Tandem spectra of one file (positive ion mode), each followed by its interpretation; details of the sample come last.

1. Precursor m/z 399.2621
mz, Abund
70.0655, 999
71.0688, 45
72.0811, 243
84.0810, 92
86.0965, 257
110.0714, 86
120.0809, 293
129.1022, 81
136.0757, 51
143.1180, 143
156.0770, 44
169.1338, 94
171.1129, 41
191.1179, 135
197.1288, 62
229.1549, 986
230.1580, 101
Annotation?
Tentatively CCC(C)C(NC(=O)C1CCCN1C(=O)C(NC(=O)C(C)N)C(C)C)C(=O)O or a related isomer (C19H34N4O5, [M+H]+). Class: Polypeptides. tR 2.1 min.
Possible structures for C19H34N4O5 [M+H]+ (probability): 12% CCC(C)C(NC(=O)C1CCCN1C(=O)C(NC(=O)C(C)N)C(C)C)C(=O)O; 4% CCC(C)C(NC(=O)C1CCCN1C(=O)C(C)NC(=O)C(N)C(C)C)C(=O)O (in silico); 84% other
Peaks: 70.0655 C4H8N+; 72.0811 C4H10N+; 84.0810 C5H10N+; 86.0965 C5H12N+; 110.0714 C5H8N3+; 120.0809 C8H10N+; 129.1022 C6H13N2O+; 136.0757 C8H10NO+; 143.1180 C7H15N2O+; 156.0770 C6H10N3O2+; 169.1338 C9H17N2O+; 171.1129 C8H15N2O2+; 191.1179 C11H15N2O+; 197.1288 C10H17N2O2+; 229.1549 C11H21N2O3+

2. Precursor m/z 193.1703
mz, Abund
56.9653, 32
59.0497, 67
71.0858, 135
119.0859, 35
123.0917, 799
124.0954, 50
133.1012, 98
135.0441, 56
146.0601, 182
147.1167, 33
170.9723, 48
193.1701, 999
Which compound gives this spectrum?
Ion formula probably C12H21N2+. tR 2.1 min.
Peaks: 71.0858 C5H11+; 119.0859 C9H11+ (C3H10N2 lost); 123.0917 C7H11N2+ (C5H10 lost); 147.1167 C11H15+ (CH6N2 lost); 193.1701 C12H21N2+ (precursor)

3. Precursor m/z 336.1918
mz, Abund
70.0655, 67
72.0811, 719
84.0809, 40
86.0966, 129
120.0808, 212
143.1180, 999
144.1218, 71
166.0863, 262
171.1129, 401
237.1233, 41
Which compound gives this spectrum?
Tentatively Ala-Val-Phe, CC(N)C(=O)NC(C(=O)NC(Cc1ccccc1)C(=O)O)C(C)C or a related isomer (C17H25N3O4, [M+H]+). Class: Polypeptides. tR 2.1 min.
Possible structures for C17H25N3O4 [M+H]+ (probability): 25% Ala-Val-Phe, CC(N)C(=O)NC(C(=O)NC(Cc1ccccc1)C(=O)O)C(C)C; 7% Val-Ala-Phe, CC(NC(=O)C(N)C(C)C)C(=O)NC(Cc1ccccc1)C(=O)O; 68% other
Peaks: 70.0655 C4H8N+; 72.0811 C4H10N+; 84.0809 C5H10N+; 86.0966 C5H12N+; 120.0808 C8H10N+; 143.1180 C7H15N2O+; 166.0863 C9H12NO2+; 171.1129 C8H15N2O2+; 237.1233 C12H17N2O3+ (C5H9NO lost)

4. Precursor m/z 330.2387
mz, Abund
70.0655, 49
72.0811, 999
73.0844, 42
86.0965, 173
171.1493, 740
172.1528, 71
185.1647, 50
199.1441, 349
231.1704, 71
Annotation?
C16H32N3O4+; most likely C16H31N3O4 as [M+H]+. No structure assigned. tR 2.1 min.
Possible structures for C16H31N3O4 [M+H]+ (probability): 29% Val-Val-Leu, CC(C)CC(NC(=O)C(NC(=O)C(N)C(C)C)C(C)C)C(=O)O; 18% Val-Val-Ile, CCC(C)C(NC(=O)C(NC(=O)C(N)C(C)C)C(C)C)C(=O)O; 53% other
Peaks: 70.0655 C4H8N+; 72.0811 C4H10N+; 86.0965 C5H12N+; 171.1493 C9H19N2O+; 185.1647 C10H21N2O+; 199.1441 C10H19N2O2+; 231.1704 C11H23N2O3+ (C5H9NO lost)

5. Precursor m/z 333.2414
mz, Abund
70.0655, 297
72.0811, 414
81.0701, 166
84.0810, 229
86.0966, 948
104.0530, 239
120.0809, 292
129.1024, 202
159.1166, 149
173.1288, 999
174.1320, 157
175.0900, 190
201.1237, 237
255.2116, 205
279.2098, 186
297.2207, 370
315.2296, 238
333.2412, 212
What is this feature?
Precursor loses 2 H2O to 297.2207, 3 H2O to 279.2098. By mass alone: 159.1166 C12H15+, 120.0809 C8H10N+, 86.0966 C5H12N+, 84.0810 C5H10N+, 81.0701 C6H9+, 72.0811 C4H10N+, 70.0655 C4H8N+. Possible markers: 120.0809 (phenylalanine immonium), 86.0966 (leucine or isoleucine immonium), 84.0810 (lysine or pipecolate immonium). No formula scored well. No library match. tR 2.1 min.

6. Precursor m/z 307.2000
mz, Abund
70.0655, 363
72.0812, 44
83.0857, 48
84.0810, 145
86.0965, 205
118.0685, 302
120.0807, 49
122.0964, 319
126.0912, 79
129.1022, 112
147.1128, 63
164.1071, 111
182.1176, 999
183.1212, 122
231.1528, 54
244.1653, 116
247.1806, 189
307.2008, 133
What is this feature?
Ion formula probably C17H27N2O3+. A better scan would help confirm this. tR 2.1 min.
Peaks: 70.0655 C4H8N+; 72.0812 C4H10N+; 83.0857 C6H11+; 84.0810 C5H10N+; 86.0965 C5H12N+; 120.0807 C8H10N+; 122.0964 C8H12N+; 126.0912 C7H12NO+; 129.1022 C6H13N2O+; 147.1128 C6H15N2O2+; 164.1071 C10H14NO+; 182.1176 C10H16NO2+; 247.1806 C15H23N2O+ (C2H4O2 lost); 307.2008 C17H27N2O3+ (precursor)

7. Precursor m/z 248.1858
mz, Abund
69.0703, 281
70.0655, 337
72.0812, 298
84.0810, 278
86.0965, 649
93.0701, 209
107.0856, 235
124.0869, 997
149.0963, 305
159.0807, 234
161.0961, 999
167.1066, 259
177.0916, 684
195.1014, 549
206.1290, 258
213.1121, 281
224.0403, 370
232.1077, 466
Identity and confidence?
Ion formula probably C12H26NO4+. The call may need more than this one scan. tR 2.1 min.

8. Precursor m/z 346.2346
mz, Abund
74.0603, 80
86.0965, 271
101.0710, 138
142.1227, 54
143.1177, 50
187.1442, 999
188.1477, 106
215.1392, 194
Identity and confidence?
Tentatively Thr-Leu-Ile, CCC(C)C(NC(=O)C(CC(C)C)NC(=O)C(N)C(C)O)C(=O)O or a related isomer (C16H31N3O5, [M+H]+). Class: Polypeptides. tR 2.1 min.
Possible structures for C16H31N3O5 [M+H]+ (probability): 13% Thr-Ile-Ile, CCC(C)C(NC(=O)C(NC(=O)C(N)C(C)O)C(C)CC)C(=O)O; 7% Thr-Ile-Leu, CCC(C)C(NC(=O)C(N)C(C)O)C(=O)NC(CC(C)C)C(=O)O; 5% Thr-Leu-Ile, CCC(C)C(NC(=O)C(CC(C)C)NC(=O)C(N)C(C)O)C(=O)O; 75% other
Peaks: 74.0603 C3H8NO+; 86.0965 C5H12N+; 101.0710 C4H9N2O+; 142.1227 C8H16NO+; 143.1177 C7H15N2O+; 187.1442 C9H19N2O2+; 215.1392 C10H19N2O3+

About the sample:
Organism: Rattus norvegicus
Instrument: Q Exactive
This injection: material: feces
Project: ONR RatStudy
